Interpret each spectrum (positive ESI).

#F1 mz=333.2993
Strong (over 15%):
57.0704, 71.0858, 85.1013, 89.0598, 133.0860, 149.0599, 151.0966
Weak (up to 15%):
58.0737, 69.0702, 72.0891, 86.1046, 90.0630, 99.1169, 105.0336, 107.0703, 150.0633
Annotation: [M+H]+ of C19H40O4; a weak lead is 2-[2-(2-tridecoxyethoxy)ethoxy]ethanol, CCCCCCCCCCCCCOCCOCCOCCO or something close to it. Confidence 0.65. tR 275 s.
Annotated peaks: m/z 151.0966 C6H15O4+ | m/z 107.0703 C4H11O3+ | m/z 99.1169 C7H15+ | m/z 85.1013 C6H13+ | m/z 71.0858 C5H11+ | m/z 57.0704 C4H9+
Structure candidates for C19H40O4 [M+H]+, most likely first: 65% 2-[2-(2-tridecoxyethoxy)ethoxy]ethanol, CCCCCCCCCCCCCOCCOCCOCCO | 4% 2-[2-[2-(11-methyldodecoxy)ethoxy]ethoxy]ethanol, CC(C)CCCCCCCCCCOCCOCCOCCO | 31% something else

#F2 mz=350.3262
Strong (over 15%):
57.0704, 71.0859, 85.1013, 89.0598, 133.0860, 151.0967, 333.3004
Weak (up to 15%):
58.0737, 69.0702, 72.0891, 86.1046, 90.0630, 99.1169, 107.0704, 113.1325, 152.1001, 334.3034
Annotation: [M+NH4]+ of C19H40O4; a weak lead is 2-[2-(2-tridecoxyethoxy)ethoxy]ethanol, CCCCCCCCCCCCCOCCOCCOCCO or something close to it. Confidence 0.59. tR 275 s.
Annotated peaks: m/z 333.3004 C19H41O4+ loss of NH3 | m/z 151.0967 C6H15O4+ | m/z 113.1325 C8H17+ | m/z 107.0704 C4H11O3+ | m/z 99.1169 C7H15+ | m/z 85.1013 C6H13+ | m/z 71.0859 C5H11+ | m/z 57.0704 C4H9+
Structure candidates for C19H40O4 [M+NH4]+, most likely first: 59% 2-[2-(2-tridecoxyethoxy)ethoxy]ethanol, CCCCCCCCCCCCCOCCOCCOCCO | 7% 2-[2-[2-(11-methyldodecoxy)ethoxy]ethoxy]ethanol, CC(C)CCCCCCCCCCOCCOCCOCCO | 34% something else

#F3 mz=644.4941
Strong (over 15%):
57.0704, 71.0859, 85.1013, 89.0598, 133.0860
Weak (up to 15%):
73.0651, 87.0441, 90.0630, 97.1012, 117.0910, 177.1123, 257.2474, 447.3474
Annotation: [M+NH4]+ of C32H66O11; a weak lead is CCCCCCCCCCCCOCCOCCOCCOCCOCCOCCOCCOCCOCCOCCO or something close to it. Class: Organooxygen compounds. Confidence 0.54. tR 273 s.
Annotated peaks: m/z 257.2474 C16H33O2+ | m/z 177.1123 C8H17O4+ | m/z 117.0910 C6H13O2+ | m/z 97.1012 C7H13+ | m/z 89.0598 C4H9O2+ | m/z 87.0441 C4H7O2+ | m/z 85.1013 C6H13+ | m/z 73.0651 C4H9O+ | m/z 71.0859 C5H11+ | m/z 57.0704 C4H9+
Structure candidates for C32H66O11 [M+NH4]+, most likely first: 54% CCCCCCCCCCCCOCCOCCOCCOCCOCCOCCOCCOCCOCCOCCO | 46% something else

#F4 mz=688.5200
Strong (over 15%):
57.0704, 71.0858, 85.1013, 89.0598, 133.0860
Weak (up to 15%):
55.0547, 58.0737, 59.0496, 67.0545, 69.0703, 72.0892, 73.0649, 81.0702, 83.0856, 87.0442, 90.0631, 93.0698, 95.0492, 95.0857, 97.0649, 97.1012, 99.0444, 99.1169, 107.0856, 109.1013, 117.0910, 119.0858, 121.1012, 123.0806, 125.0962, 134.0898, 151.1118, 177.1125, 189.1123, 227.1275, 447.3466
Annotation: [M+NH4]+ of C34H70O12; a weak lead is CCCCCCCCCCCCOCCOCCOCCOCCOCCOCCOCCOCCOCCOCCOCCO or something close to it. Class: Organooxygen compounds. Confidence 0.54. tR 274 s.
Annotated peaks: m/z 227.1275 C12H19O4+ | m/z 189.1123 C9H17O4+ | m/z 177.1125 C8H17O4+ | m/z 117.0910 C6H13O2+ | m/z 109.1013 C8H13+ | m/z 107.0856 C8H11+ | m/z 97.1012 C7H13+ | m/z 95.0857 C7H11+ | m/z 95.0492 C6H7O+ | m/z 93.0698 C7H9+ | m/z 89.0598 C4H9O2+ | m/z 87.0442 C4H7O2+ | m/z 85.1013 C6H13+ | m/z 83.0856 C6H11+ | m/z 81.0702 C6H9+ | m/z 73.0649 C4H9O+ | m/z 71.0858 C5H11+ | m/z 69.0703 C5H9+ | m/z 67.0545 C5H7+ | m/z 57.0704 C4H9+ | m/z 55.0547 C4H7+
Structure candidates for C34H70O12 [M+NH4]+, most likely first: 54% CCCCCCCCCCCCOCCOCCOCCOCCOCCOCCOCCOCCOCCOCCOCCO | 46% something else

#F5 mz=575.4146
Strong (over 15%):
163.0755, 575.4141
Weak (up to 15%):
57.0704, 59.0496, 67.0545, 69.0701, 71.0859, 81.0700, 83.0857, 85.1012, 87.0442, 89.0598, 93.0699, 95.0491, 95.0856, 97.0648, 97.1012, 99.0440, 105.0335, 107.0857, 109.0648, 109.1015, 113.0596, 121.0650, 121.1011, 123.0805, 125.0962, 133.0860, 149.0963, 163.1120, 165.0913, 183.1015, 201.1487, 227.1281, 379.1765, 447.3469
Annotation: C29H60NaO9+; most likely C29H60O9 as [M+Na]+. No structure assigned. Another ion of the same compound would help confirm this. Confidence 0.77. tR 273 s.
Annotated peaks: m/z 575.4141 C29H60NaO9+ precursor | m/z 227.1281 C12H19O4+ | m/z 201.1487 C11H21O3+ | m/z 183.1015 C10H15O3+ | m/z 163.0755 C10H11O2+ | m/z 109.1015 C8H13+ | m/z 107.0857 C8H11+ | m/z 105.0335 C7H5O+ | m/z 97.1012 C7H13+ | m/z 95.0856 C7H11+ | m/z 93.0699 C7H9+ | m/z 89.0598 C4H9O2+ | m/z 87.0442 C4H7O2+ | m/z 85.1012 C6H13+ | m/z 83.0857 C6H11+ | m/z 81.0700 C6H9+ | m/z 71.0859 C5H11+ | m/z 57.0704 C4H9+

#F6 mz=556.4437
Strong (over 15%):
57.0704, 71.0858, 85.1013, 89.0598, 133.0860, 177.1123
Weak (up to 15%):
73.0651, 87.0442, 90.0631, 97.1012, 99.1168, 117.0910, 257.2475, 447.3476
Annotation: Likely Octaethylene glycol monododecyl ether, CCCCCCCCCCCCOCCOCCOCCOCCOCCOCCOCCOCCO or a close isomer (C28H58O9, [M+NH4]+). Confidence 0.74. tR 275 s.
Annotated peaks: m/z 257.2475 C16H33O2+ | m/z 177.1123 C8H17O4+ | m/z 117.0910 C6H13O2+ | m/z 97.1012 C7H13+ | m/z 89.0598 C4H9O2+ | m/z 87.0442 C4H7O2+ | m/z 85.1013 C6H13+ | m/z 73.0651 C4H9O+ | m/z 71.0858 C5H11+ | m/z 57.0704 C4H9+
Structure candidates for C28H58O9 [M+NH4]+, most likely first: 74% Octaethylene glycol monododecyl ether, CCCCCCCCCCCCOCCOCCOCCOCCOCCOCCOCCOCCO | 26% something else

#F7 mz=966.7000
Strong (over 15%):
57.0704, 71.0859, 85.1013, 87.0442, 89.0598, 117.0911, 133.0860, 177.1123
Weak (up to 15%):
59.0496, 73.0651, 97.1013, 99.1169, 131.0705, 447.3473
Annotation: C47H100NO18+; most likely C47H96O18 as [M+NH4]+. No structure assigned. This scan alone may not settle the call. Confidence 0.87. tR 274 s.
Annotated peaks: m/z 447.3473 C28H47O4+ | m/z 177.1123 C8H17O4+ | m/z 131.0705 C6H11O3+ | m/z 117.0911 C6H13O2+ | m/z 89.0598 C4H9O2+ | m/z 87.0442 C4H7O2+ | m/z 85.1013 C6H13+ | m/z 73.0651 C4H9O+ | m/z 71.0859 C5H11+ | m/z 59.0496 C3H7O+ | m/z 57.0704 C4H9+
Structure candidates for C47H96O18 [M+NH4]+, most likely first: 24% CCCCCCCCCCCCCOCCOCCOCCOCCOCCOCCOCCOCCOCCOCCOCCOCCOCCOCCOCCOCCOCCO | 9% CC(C)CCCCCCCCCCOCCOCCOCCOCCOCCOCCOCCOCCOCCOCCOCCOCCOCCOCCOCCOCCOCCO | 67% something else

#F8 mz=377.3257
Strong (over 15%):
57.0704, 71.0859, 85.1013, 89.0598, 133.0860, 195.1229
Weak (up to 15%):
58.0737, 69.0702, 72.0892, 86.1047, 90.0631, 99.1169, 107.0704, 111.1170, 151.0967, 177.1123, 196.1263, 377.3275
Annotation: [M+H]+ of C21H44O5; a weak lead is 2-[2-[2-(2-tridecoxyethoxy)ethoxy]ethoxy]ethanol, CCCCCCCCCCCCCOCCOCCOCCOCCO or something close to it. Confidence 0.58. tR 274 s.
Annotated peaks: m/z 377.3275 C21H45O5+ precursor | m/z 195.1229 C8H19O5+ | m/z 151.0967 C6H15O4+ | m/z 107.0704 C4H11O3+ | m/z 99.1169 C7H15+ | m/z 85.1013 C6H13+ | m/z 71.0859 C5H11+ | m/z 69.0702 C5H9+ | m/z 57.0704 C4H9+
Structure candidates for C21H44O5 [M+H]+, most likely first: 58% 2-[2-[2-(2-tridecoxyethoxy)ethoxy]ethoxy]ethanol, CCCCCCCCCCCCCOCCOCCOCCOCCO | 42% something else

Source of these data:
Sample origin: Homo sapiens
Instrument: Q Exactive
Material: oral cavity swab
Method: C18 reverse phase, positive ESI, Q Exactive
Time: day 3
Extract: ethanol-water (9:1)
Accession: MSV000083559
